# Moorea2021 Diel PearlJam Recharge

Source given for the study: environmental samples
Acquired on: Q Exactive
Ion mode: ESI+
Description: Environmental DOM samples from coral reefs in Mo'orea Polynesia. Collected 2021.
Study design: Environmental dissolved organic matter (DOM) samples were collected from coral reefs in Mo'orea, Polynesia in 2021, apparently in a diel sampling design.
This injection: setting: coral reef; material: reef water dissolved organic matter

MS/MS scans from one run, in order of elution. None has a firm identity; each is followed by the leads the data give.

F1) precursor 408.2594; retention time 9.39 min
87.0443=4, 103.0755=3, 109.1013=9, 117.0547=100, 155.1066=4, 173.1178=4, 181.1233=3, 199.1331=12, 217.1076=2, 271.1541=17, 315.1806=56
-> Likely formula C19H34O8 ([M+NH4]+, ion C19H38NO8+).

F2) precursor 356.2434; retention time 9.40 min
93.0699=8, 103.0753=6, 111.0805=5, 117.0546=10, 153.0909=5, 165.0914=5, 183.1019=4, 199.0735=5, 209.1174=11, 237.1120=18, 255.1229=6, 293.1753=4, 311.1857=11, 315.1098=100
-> Likely formula C19H30O5 ([M+NH4]+, ion C19H34NO5+).

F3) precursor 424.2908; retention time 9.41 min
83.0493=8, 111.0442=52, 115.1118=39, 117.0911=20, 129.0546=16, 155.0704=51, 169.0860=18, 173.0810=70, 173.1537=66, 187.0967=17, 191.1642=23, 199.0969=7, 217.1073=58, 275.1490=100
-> Likely formula C20H38O8 ([M+NH4]+, ion C20H42NO8+).

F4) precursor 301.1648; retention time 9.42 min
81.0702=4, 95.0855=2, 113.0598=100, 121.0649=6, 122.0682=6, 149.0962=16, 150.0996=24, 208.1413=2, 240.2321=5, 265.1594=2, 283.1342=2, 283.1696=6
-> Ion formula probably C15H25O6+. A better scan would help confirm this.
Ranked candidates for C15H24O6 [M+H]+: CCC(=O)OC1CC2CC(OC(=O)CO)C1(C)OC2(C)C 0.07; CC(=O)COC1CC2CC(OCC(=O)O)C1(C)OC2(C)C 0.03; something else 0.90

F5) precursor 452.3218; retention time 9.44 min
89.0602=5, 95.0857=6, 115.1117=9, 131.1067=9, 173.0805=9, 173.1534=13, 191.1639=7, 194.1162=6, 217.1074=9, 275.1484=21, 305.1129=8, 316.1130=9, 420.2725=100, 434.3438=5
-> Ion formula probably C22H46NO8+.
Ranked candidates for C22H42O8 [M+NH4]+: CCCCCCCCCCCC(=O)OCC(O)C1OCC(OCCO)C1OCCO 0.46; something else 0.54

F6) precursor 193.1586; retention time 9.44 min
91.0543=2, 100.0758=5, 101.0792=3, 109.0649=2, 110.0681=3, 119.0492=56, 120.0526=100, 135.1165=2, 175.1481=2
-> Ion formula C13H21O+; adduct and structure open. A better scan would help confirm this. Much of the strong signal is not assigned to this ion.

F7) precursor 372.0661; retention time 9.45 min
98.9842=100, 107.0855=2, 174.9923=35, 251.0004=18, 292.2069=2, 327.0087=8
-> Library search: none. No formula scored well.

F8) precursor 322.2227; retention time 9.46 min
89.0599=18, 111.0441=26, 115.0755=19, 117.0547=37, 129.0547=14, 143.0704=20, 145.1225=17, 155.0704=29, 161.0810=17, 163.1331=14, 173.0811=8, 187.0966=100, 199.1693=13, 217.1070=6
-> Ion formula C15H32NO6+; adduct and structure open.

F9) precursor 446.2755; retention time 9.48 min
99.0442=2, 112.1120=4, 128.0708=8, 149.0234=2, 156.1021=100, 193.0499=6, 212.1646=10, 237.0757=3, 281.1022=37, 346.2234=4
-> Ion formula probably C22H40NO8+. A better scan would help confirm this.

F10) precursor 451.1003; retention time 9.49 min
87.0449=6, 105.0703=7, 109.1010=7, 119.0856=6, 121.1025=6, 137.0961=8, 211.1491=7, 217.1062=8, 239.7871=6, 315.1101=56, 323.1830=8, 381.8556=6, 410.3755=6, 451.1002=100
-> Ion formula probably C22H20NaO9+. Another ion of the same compound would help confirm this.

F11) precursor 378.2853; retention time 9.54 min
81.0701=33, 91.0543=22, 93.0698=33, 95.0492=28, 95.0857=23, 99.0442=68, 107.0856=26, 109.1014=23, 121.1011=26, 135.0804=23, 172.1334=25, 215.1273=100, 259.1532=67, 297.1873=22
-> Ion formula probably C19H40NO6+. Another ion of the same compound would help confirm this.

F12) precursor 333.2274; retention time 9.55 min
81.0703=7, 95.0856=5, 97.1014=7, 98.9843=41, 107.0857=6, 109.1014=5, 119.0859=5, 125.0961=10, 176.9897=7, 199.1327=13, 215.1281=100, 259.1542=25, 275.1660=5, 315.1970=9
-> Likely formula C17H32O6 ([M+H]+, ion C17H33O6+).

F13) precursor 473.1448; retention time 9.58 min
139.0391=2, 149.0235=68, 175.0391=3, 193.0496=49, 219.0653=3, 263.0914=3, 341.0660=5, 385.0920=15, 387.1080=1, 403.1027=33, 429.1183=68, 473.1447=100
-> Tentatively O=C1OCCOCCOC(=O)c2cccc(c2)C(=O)OCCOCCOC(=O)c2cccc1c2 or a related isomer (C24H24O10, [M+H]+).
Ranked candidates for C24H24O10 [M+H]+: O=C1OCCOCCOC(=O)c2ccc(cc2)C(=O)OCCOCCOC(=O)c2ccc1cc2 0.30; O=C1OCCOCCOC(=O)c2cccc(c2)C(=O)OCCOCCOC(=O)c2cccc1c2 0.26; O=C1OCCOCCOC(=O)c2ccccc2C(=O)OCCOCCOC(=O)c2ccccc21 0.05; something else 0.39

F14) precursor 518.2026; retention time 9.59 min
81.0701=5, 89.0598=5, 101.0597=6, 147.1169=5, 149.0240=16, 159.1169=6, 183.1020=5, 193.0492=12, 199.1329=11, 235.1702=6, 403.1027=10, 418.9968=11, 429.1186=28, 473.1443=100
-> Ion formula probably C26H32NO10+.

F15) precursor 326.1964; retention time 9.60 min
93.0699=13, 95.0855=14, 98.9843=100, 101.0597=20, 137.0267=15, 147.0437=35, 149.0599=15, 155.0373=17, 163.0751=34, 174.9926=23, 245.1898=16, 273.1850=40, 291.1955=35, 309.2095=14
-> Ion formula probably C17H28NO5+. This spectrum alone may not be enough to confirm it.

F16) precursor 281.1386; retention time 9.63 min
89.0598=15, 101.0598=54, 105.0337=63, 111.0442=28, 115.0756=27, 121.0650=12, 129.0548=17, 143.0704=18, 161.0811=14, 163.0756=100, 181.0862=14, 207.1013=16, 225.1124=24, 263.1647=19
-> Likely formula C15H20O5 ([M+H]+, ion C15H21O5+).

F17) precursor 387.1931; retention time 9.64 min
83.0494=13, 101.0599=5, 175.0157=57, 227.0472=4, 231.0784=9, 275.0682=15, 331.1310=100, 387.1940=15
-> Ion formula probably C21H27N2O5+. A better scan would help confirm this.

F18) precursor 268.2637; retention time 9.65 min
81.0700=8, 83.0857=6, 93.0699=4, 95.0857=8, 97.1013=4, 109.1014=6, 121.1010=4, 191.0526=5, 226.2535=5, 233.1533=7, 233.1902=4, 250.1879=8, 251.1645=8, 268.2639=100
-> Likely formula C17H33NO ([M+H]+, ion C17H34NO+). A better scan would help confirm this.

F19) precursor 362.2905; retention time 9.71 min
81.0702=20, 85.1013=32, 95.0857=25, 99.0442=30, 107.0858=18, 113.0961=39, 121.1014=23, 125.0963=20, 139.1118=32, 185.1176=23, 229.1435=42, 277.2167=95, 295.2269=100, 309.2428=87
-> A weak lead: FA 18:1;O3 methyl ester, C19H36O5, [M+NH4]+.

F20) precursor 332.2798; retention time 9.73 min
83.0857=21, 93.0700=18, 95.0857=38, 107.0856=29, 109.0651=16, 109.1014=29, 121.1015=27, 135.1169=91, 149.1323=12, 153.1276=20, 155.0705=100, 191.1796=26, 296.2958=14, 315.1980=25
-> Likely formula C18H34O4 ([M+NH4]+, ion C18H38NO4+).
Ranked candidates for C18H34O4 [M+NH4]+: CC(C)CC(C)(C#CC(C)(CC(C)C)OCCO)OCCO 0.28; something else 0.72

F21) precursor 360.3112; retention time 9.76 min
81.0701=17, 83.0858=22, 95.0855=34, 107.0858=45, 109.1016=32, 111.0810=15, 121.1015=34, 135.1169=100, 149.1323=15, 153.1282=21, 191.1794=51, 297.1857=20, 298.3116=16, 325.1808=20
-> Ion formula probably C20H42NO4+.
Ranked candidates for C20H38O4 [M+NH4]+: 3-hexanoyloxytetradecanoic acid, CCCCCCCCCCCC(CC(=O)O)OC(=O)CCCCC 0.06; 8-hexanoyloxytetradecanoic acid, CCCCCCC(CCCCCCC(=O)O)OC(=O)CCCCC 0.04; something else 0.90

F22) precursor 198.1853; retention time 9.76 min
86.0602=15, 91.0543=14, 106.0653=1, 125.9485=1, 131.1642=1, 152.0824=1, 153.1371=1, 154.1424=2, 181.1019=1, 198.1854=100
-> A weak lead: FA 11:1 amide of methylamine, C12H23NO, [M+H]+.

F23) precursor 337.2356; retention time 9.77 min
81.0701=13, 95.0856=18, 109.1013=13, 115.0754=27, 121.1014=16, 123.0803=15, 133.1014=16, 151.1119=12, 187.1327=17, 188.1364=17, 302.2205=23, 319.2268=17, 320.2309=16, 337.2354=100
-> Ion formula probably C18H34NaO4+. Another ion of the same compound would help confirm this.

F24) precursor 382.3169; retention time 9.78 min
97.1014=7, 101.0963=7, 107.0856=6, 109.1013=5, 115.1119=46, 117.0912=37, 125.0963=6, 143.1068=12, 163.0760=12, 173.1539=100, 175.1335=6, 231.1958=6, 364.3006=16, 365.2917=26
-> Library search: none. No formula scored well. Losses from the precursor: NH3 to 365.2917. By mass alone: 173.1539 C10H21O2+, 143.1068 C8H15O2+, 117.0912 C6H13O2+, 115.1119 C7H15O+, 101.0963 C6H13O+.

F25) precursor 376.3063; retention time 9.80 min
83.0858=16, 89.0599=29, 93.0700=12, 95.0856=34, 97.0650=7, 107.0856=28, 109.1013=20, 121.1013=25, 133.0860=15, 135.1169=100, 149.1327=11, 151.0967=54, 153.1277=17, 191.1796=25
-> Likely formula C20H38O5 ([M+NH4]+, ion C20H42NO5+).

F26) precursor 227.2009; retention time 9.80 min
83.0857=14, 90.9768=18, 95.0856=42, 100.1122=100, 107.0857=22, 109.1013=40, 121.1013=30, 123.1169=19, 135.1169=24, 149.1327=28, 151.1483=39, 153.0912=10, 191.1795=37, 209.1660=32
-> Likely formula C14H26O2 ([M+H]+, ion C14H27O2+).

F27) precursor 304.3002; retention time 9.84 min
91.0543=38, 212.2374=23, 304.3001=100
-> [M]+ of C21H38N: Benzododecinium, CCCCCCCCCCCC[N+](C)(C)Cc1ccccc1, or an isomer much like it. Class: Benzene and substituted derivatives.
Ranked candidates for C21H38N [M]+: Benzododecinium, CCCCCCCCCCCC[N+](C)(C)Cc1ccccc1 0.97; something else 0.03

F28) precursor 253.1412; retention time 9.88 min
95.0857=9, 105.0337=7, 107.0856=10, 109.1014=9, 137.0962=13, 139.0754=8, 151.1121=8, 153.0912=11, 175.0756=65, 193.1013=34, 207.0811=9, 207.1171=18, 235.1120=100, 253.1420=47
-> Likely formula C12H22O4 ([M+Na]+, ion C12H22NaO4+). Much of the strong signal is not assigned to this ion.

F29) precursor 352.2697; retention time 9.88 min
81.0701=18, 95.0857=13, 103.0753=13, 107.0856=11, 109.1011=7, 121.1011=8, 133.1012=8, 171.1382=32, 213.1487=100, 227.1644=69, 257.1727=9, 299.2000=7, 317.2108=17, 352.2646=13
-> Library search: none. No formula scored well. By mass alone: 133.1012 C10H13+, 107.0856 C8H11+, 103.0753 C5H11O2+, 95.0857 C7H11+, 81.0701 C6H9+.
